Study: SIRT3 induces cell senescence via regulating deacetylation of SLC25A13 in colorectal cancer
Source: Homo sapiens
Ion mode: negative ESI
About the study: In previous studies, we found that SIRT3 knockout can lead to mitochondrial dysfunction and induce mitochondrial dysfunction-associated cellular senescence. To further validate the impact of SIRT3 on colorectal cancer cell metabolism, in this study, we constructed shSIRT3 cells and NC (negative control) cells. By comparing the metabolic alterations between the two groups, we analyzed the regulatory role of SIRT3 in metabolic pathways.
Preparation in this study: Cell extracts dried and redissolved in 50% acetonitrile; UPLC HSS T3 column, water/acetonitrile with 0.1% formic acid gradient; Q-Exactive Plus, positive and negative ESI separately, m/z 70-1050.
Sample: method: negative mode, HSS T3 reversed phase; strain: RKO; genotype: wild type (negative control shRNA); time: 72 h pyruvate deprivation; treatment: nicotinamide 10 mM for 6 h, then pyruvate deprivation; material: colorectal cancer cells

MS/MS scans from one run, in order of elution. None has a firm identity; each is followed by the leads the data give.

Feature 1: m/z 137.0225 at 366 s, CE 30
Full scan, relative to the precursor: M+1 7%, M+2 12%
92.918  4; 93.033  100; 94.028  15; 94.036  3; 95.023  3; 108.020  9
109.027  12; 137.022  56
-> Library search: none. Formula: undetermined. Losses from the precursor: CO to 109.027, CO2 to 93.033.

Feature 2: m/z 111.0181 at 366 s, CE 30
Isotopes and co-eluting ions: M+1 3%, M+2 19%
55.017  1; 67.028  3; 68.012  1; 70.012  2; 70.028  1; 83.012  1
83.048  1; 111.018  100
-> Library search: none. Formula: undetermined. Losses from the precursor: HNCO to 68.012, CO2 to 67.028.

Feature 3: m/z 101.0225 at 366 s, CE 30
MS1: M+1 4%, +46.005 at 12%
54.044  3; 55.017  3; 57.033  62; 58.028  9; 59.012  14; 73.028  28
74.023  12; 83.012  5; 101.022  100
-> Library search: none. Formula: undetermined. Losses from the precursor: CO to 73.028, C2H2O to 59.012, CO2 to 57.033.
